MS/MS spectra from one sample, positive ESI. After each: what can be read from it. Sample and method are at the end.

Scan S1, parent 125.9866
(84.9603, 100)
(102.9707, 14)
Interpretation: Probably not a sample metabolite as such: calcium adduct ion, CaC3H4NO2+. Eluted at 36.8 min.

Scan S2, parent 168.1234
(89.0604, 100) "C4H9O2+ loss of C2H9NO2"
(151.0967, 56) "C6H15O4+ loss of NH3"
(84.9604, 48)
(133.0862, 10) "C6H13O3+ loss of H2O + NH3"
(85.9637, 9)
(107.0709, 6) "C4H11O3+ loss of C2H7NO"
(102.9709, 6)
(126.9725, 6)
Interpretation: [M+NH4]+ of C6H14O4; a weak lead is Triethylene glycol, OCCOCCOCCO or something close to it. Class: Organooxygen compounds. Eluted at 36.9 min.
Ranked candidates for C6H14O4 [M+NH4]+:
Triethylene glycol, OCCOCCOCCO, p=0.49
other, p=0.51

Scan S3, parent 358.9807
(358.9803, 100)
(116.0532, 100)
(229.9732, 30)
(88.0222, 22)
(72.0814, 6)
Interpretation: Probably not a sample metabolite as such: aluminium adduct ion, AlC15H8O7S+. Eluted at 36.9 min.

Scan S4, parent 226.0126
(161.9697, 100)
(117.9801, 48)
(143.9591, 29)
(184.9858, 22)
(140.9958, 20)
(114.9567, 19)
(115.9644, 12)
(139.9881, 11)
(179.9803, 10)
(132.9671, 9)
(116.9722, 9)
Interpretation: Reads as inorganic or metal-containing ion. Eluted at 36.9 min.

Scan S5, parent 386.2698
(386.2694, 100) "C24H36NO3+ precursor"
(84.0815, 18) "C5H10N+"
(72.0815, 16) "C4H10N+"
(135.0444, 6) "C8H7O2+"
(315.1956, 5) "C20H27O3+ loss of C4H9N"
(137.0600, 1) "C8H9O2+"
(70.0658, 1) "C4H8N+"
(98.0604, 1) "C5H8NO+"
(327.0794, 1)
Interpretation: [M+H]+ of C24H35NO3; a weak lead is O=C(CCCCCCCCCCC=Cc1ccc2c(c1)OCO2)N1CCCC1 or something close to it. Class: Benzodioxoles. Eluted at 36.9 min.
Ranked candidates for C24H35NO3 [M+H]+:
O=C(CCCCCCCCCCC=Cc1ccc2c(c1)OCO2)N1CCCC1, p=0.51
other, p=0.49

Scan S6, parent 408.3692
(195.1230, 100) "C8H19O5+"
(89.0603, 43)
(133.0862, 26)
(177.1126, 5)
(391.3427, 5) "C22H47O5+ loss of NH3"
(151.0967, 5) "C6H15O4+"
(107.0707, 5) "C4H11O3+"
Interpretation: [M+NH4]+ of C22H46O5; a weak lead is 2-[2-[2-(2-tetradecoxyethoxy)ethoxy]ethoxy]ethanol, CCCCCCCCCCCCCCOCCOCCOCCOCCO or something close to it. Class: Organooxygen compounds. Eluted at 36.9 min.
Ranked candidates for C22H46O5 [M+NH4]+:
2-[2-[2-(2-tetradecoxyethoxy)ethoxy]ethoxy]ethanol, CCCCCCCCCCCCCCOCCOCCOCCOCCO, p=0.63
other, p=0.37

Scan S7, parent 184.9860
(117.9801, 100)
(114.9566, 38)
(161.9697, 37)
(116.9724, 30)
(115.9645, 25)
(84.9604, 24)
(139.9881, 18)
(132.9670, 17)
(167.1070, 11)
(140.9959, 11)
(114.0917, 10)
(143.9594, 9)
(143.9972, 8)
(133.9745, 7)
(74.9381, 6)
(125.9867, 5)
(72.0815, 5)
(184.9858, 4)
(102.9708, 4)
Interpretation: Reads as inorganic or metal-containing ion. Eluted at 36.9 min.

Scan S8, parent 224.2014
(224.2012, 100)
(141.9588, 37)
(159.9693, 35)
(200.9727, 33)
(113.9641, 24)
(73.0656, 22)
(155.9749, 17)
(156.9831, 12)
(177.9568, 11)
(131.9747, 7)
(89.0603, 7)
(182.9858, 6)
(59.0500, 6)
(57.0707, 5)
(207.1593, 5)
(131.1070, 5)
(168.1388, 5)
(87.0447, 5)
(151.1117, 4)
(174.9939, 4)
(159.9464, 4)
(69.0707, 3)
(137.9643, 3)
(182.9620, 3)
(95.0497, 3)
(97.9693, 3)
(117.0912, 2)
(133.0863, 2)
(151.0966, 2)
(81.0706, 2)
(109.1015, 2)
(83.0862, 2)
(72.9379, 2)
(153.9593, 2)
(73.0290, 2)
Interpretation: Ion formula C14H26NO+; adduct and structure open. Much of the strong signal is not assigned to this ion. Eluted at 36.9 min.

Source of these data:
Source: Piper sarmentosum
Mass spectrometer: Q Exactive
Study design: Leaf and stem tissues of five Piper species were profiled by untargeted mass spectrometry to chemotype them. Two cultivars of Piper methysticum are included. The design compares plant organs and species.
Sample metadata: material: leaf
Title: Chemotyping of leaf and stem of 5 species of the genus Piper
